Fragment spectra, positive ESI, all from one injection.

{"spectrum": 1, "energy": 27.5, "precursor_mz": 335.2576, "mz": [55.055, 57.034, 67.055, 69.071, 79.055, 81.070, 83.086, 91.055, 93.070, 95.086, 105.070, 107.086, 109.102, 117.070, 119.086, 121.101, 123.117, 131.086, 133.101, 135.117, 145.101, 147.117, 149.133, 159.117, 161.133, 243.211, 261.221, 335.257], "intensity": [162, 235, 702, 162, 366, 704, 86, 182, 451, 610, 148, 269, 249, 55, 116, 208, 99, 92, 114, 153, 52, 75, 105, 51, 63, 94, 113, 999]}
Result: Tentatively the lipid MG 18:3 (C21H36O4, [M+H-H2O]+).
Assigned peaks: 55.055 = C4H7+; 57.034 = C3H5O+; 67.055 = C5H7+; 69.071 = C5H9+; 79.055 = C6H7+; 81.070 = C6H9+; 83.086 = C6H11+; 91.055 = C7H7+; 93.070 = C7H9+; 95.086 = C7H11+; 105.070 = C8H9+; 107.086 = C8H11+; 109.102 = C8H13+; 117.070 = C9H9+; 119.086 = C9H11+; 121.101 = C9H13+; 123.117 = C9H15+; 131.086 = C10H11+; 133.101 = C10H13+; 135.117 = C10H15+; 145.101 = C11H13+; 147.117 = C11H15+; 149.133 = C11H17+; 159.117 = C12H15+; 161.133 = C12H17+; 243.211 = C18H27+ loss of C3H8O3; 261.221 = C18H29O+ loss of C3H6O2; 335.257 = C21H35O3+ (precursor)

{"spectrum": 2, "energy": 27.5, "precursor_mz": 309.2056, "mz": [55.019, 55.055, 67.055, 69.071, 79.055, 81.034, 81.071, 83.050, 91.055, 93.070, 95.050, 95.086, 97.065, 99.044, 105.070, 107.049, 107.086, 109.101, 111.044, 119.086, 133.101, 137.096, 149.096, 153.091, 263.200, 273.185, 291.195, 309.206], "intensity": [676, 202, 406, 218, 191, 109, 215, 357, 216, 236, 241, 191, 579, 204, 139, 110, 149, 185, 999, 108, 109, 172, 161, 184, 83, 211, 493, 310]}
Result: Tentatively the lipid FA 18:4;O2 (C18H28O4, [M+H]+).
Assigned peaks: 55.019 = C3H3O+; 55.055 = C4H7+; 67.055 = C5H7+; 69.071 = C5H9+; 79.055 = C6H7+; 81.034 = C5H5O+; 81.071 = C6H9+; 83.050 = C5H7O+; 91.055 = C7H7+; 93.070 = C7H9+; 95.050 = C6H7O+; 95.086 = C7H11+; 97.065 = C6H9O+; 99.044 = C5H7O2+; 105.070 = C8H9+; 107.049 = C7H7O+; 107.086 = C8H11+; 109.101 = C8H13+; 111.044 = C6H7O2+; 119.086 = C9H11+; 133.101 = C10H13+; 137.096 = C9H13O+; 149.096 = C10H13O+; 153.091 = C9H13O2+; 263.200 = C17H27O2+ loss of CH2O2; 273.185 = C18H25O2+ loss of 2 H2O; 291.195 = C18H27O3+ loss of H2O; 309.206 = C18H29O4+ (precursor)

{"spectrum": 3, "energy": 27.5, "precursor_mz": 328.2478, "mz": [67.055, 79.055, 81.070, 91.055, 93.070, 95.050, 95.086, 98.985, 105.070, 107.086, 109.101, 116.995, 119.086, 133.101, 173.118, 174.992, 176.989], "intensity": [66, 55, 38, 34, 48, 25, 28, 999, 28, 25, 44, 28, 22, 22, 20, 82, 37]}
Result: Likely formula C18H30O4 ([M+NH4]+, ion C18H34NO4+). Some main peaks are unassigned, so the spectrum may be mixed.

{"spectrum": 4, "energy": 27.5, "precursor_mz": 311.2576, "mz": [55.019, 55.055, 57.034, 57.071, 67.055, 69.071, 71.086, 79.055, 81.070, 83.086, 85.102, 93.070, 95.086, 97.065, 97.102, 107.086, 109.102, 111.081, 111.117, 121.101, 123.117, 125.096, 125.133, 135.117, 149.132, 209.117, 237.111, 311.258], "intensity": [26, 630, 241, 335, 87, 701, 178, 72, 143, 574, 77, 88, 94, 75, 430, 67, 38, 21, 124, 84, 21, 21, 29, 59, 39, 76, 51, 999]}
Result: Tentatively the lipid MG 16:1 (C19H36O4, [M+H-H2O]+).
Assigned peaks: 55.055 = C4H7+; 57.034 = C3H5O+; 57.071 = C4H9+; 67.055 = C5H7+; 69.071 = C5H9+; 71.086 = C5H11+; 79.055 = C6H7+; 81.070 = C6H9+; 83.086 = C6H11+; 85.102 = C6H13+; 93.070 = C7H9+; 95.086 = C7H11+; 97.065 = C6H9O+; 97.102 = C7H13+; 107.086 = C8H11+; 109.102 = C8H13+; 111.117 = C8H15+; 121.101 = C9H13+; 125.133 = C9H17+; 135.117 = C10H15+; 149.132 = C11H17+; 311.258 = C19H35O3+ (precursor)

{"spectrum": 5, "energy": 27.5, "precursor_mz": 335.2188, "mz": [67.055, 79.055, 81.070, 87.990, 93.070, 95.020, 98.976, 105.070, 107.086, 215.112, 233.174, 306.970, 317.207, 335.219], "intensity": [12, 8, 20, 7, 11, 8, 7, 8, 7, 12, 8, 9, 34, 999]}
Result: Tentative composition C18H32NaO4+. The call may need more than this one scan.

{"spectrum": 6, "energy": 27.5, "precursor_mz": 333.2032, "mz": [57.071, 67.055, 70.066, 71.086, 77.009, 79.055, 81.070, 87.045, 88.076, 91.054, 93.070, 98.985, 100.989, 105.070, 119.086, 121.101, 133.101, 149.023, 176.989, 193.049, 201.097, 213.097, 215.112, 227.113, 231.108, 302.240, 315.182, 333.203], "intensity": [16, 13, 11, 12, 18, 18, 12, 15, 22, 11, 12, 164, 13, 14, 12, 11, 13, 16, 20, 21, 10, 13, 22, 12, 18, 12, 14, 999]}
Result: Tentative composition C18H30NaO4+. The call may need more than this one scan.
Assigned peaks: 57.071 = C4H9+; 67.055 = C5H7+; 71.086 = C5H11+; 79.055 = C6H7+; 81.070 = C6H9+; 87.045 = C4H7O2+; 91.054 = C7H7+; 93.070 = C7H9+; 105.070 = C8H9+; 119.086 = C9H11+; 121.101 = C9H13+; 133.101 = C10H13+; 333.203 = C18H30NaO4+ (precursor)

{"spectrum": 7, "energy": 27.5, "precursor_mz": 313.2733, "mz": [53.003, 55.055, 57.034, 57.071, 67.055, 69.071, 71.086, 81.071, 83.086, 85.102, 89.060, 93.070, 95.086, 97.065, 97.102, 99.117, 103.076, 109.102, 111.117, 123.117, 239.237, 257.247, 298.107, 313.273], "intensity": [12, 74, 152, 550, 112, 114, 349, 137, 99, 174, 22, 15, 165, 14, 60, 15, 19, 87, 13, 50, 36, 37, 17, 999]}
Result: Probably MG 16:0, C19H38O4, as [M+H-H2O]+.
Assigned peaks: 55.055 = C4H7+; 57.034 = C3H5O+; 57.071 = C4H9+; 67.055 = C5H7+; 69.071 = C5H9+; 71.086 = C5H11+; 81.071 = C6H9+; 83.086 = C6H11+; 85.102 = C6H13+; 95.086 = C7H11+; 97.102 = C7H13+; 109.102 = C8H13+; 123.117 = C9H15+; 239.237 = C16H31O+ loss of C3H6O2; 257.247 = C16H33O2+ loss of C3H4O; 313.273 = C19H37O3+ (precursor)

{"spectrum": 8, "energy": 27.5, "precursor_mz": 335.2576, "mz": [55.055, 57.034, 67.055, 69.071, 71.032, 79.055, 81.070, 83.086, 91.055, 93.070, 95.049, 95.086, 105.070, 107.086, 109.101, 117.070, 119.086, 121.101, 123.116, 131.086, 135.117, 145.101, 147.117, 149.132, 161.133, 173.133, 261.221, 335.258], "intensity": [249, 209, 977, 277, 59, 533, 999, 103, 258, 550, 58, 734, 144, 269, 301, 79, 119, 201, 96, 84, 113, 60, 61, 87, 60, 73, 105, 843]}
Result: Tentatively the lipid MG 18:3 (C21H36O4, [M+H-H2O]+).
Assigned peaks: 55.055 = C4H7+; 57.034 = C3H5O+; 67.055 = C5H7+; 69.071 = C5H9+; 79.055 = C6H7+; 81.070 = C6H9+; 83.086 = C6H11+; 91.055 = C7H7+; 93.070 = C7H9+; 95.049 = C6H7O+; 95.086 = C7H11+; 105.070 = C8H9+; 107.086 = C8H11+; 109.101 = C8H13+; 117.070 = C9H9+; 119.086 = C9H11+; 121.101 = C9H13+; 123.116 = C9H15+; 131.086 = C10H11+; 135.117 = C10H15+; 145.101 = C11H13+; 147.117 = C11H15+; 149.132 = C11H17+; 161.133 = C12H17+; 173.133 = C13H17+; 261.221 = C18H29O+ loss of C3H6O2; 335.258 = C21H35O3+ (precursor)

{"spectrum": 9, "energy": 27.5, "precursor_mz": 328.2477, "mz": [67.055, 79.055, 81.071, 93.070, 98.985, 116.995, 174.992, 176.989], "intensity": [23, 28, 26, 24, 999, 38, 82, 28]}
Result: Likely formula C18H30O4 ([M+NH4]+, ion C18H34NO4+). Some main peaks are unassigned, so the spectrum may be mixed.

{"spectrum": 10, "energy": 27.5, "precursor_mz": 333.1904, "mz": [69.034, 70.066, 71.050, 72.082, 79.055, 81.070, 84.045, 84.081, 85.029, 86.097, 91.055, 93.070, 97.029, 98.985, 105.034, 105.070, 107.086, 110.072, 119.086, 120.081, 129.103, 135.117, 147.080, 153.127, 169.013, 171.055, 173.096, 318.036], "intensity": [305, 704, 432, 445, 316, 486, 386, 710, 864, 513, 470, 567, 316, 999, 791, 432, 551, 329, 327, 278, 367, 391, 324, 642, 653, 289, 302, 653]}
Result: Mass differences fit C6H12O6 to 153.127. Small ions: 153.127 C10H17O+, 135.117 C10H15+, 129.103 C6H13N2O+, 120.081 C8H10N+, 119.086 C9H11+, 110.072 C5H8N3+, 107.086 C8H11+, 105.070 C8H9+, 97.029 C5H5O2+, 93.070 C7H9+, 91.055 C7H7+, 86.097 C5H12N+, 85.029 C4H5O2+, 84.081 C5H10N+, 81.070 C6H9+, 79.055 C6H7+, 71.050 C4H7O+.

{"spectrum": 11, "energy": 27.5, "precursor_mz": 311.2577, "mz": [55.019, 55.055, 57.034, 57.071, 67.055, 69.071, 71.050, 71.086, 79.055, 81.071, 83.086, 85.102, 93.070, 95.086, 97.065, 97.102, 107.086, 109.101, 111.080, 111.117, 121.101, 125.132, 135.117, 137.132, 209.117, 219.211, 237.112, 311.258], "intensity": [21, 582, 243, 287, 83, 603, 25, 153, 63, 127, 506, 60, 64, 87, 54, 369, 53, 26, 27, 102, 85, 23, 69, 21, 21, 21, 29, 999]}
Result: Tentatively the lipid MG 16:1 (C19H36O4, [M+H-H2O]+).
Assigned peaks: 55.055 = C4H7+; 57.034 = C3H5O+; 57.071 = C4H9+; 67.055 = C5H7+; 69.071 = C5H9+; 71.050 = C4H7O+; 71.086 = C5H11+; 79.055 = C6H7+; 81.071 = C6H9+; 83.086 = C6H11+; 85.102 = C6H13+; 93.070 = C7H9+; 95.086 = C7H11+; 97.065 = C6H9O+; 97.102 = C7H13+; 107.086 = C8H11+; 109.101 = C8H13+; 111.080 = C7H11O+; 111.117 = C8H15+; 121.101 = C9H13+; 135.117 = C10H15+; 311.258 = C19H35O3+ (precursor)

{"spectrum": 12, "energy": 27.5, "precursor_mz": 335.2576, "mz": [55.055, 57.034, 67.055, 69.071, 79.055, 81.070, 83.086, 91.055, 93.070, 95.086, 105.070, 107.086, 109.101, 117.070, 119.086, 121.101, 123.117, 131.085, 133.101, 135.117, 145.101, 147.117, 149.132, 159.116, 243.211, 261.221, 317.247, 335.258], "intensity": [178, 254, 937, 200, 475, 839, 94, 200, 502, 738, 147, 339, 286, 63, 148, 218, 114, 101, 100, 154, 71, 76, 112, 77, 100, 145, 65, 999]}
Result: Tentatively the lipid MG 18:3 (C21H36O4, [M+H-H2O]+).
Assigned peaks: 55.055 = C4H7+; 57.034 = C3H5O+; 67.055 = C5H7+; 69.071 = C5H9+; 79.055 = C6H7+; 81.070 = C6H9+; 83.086 = C6H11+; 91.055 = C7H7+; 93.070 = C7H9+; 95.086 = C7H11+; 105.070 = C8H9+; 107.086 = C8H11+; 109.101 = C8H13+; 117.070 = C9H9+; 119.086 = C9H11+; 121.101 = C9H13+; 123.117 = C9H15+; 131.085 = C10H11+; 133.101 = C10H13+; 135.117 = C10H15+; 145.101 = C11H13+; 147.117 = C11H15+; 149.132 = C11H17+; 159.116 = C12H15+; 243.211 = C18H27+ loss of C3H8O3; 261.221 = C18H29O+ loss of C3H6O2; 317.247 = C21H33O2+ loss of H2O; 335.258 = C21H35O3+ (precursor)

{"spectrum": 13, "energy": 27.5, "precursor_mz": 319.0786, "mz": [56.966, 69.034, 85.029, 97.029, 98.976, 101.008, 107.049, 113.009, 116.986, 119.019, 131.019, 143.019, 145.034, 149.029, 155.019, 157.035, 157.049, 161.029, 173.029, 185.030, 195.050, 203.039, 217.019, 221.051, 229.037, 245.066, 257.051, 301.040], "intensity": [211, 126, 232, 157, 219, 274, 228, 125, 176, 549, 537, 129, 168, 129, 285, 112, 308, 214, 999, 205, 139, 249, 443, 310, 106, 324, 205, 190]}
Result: Small ions: 107.049 C7H7O+, 97.029 C5H5O2+, 85.029 C4H5O2+.

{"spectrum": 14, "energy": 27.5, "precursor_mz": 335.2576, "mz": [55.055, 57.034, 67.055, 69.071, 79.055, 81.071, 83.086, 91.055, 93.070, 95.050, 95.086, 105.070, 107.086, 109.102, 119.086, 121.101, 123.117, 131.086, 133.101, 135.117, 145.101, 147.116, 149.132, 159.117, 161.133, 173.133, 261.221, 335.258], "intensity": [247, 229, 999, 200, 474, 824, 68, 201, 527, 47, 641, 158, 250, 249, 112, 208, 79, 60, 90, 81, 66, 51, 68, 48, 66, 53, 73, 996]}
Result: Tentatively the lipid MG 18:3 (C21H36O4, [M+H-H2O]+).
Assigned peaks: 55.055 = C4H7+; 57.034 = C3H5O+; 67.055 = C5H7+; 69.071 = C5H9+; 79.055 = C6H7+; 81.071 = C6H9+; 83.086 = C6H11+; 91.055 = C7H7+; 93.070 = C7H9+; 95.050 = C6H7O+; 95.086 = C7H11+; 105.070 = C8H9+; 107.086 = C8H11+; 109.102 = C8H13+; 119.086 = C9H11+; 121.101 = C9H13+; 123.117 = C9H15+; 131.086 = C10H11+; 133.101 = C10H13+; 135.117 = C10H15+; 145.101 = C11H13+; 147.116 = C11H15+; 149.132 = C11H17+; 159.117 = C12H15+; 161.133 = C12H17+; 173.133 = C13H17+; 261.221 = C18H29O+ loss of C3H6O2; 335.258 = C21H35O3+ (precursor)

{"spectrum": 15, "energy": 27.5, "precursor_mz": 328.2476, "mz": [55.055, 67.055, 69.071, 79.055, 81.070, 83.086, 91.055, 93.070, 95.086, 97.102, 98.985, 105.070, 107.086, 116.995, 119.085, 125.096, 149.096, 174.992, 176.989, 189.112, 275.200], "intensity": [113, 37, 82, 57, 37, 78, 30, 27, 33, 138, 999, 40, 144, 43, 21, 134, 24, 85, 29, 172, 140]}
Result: The ion is C18H34NO4+. Some main peaks are unassigned, so the spectrum may be mixed.

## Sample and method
Species named by the depositors: Opuntia dillenii
MS platform: Q Exactive
Dataset: Reference metabolome of Opuntia dillenii, several tissues, redundant spectra removed
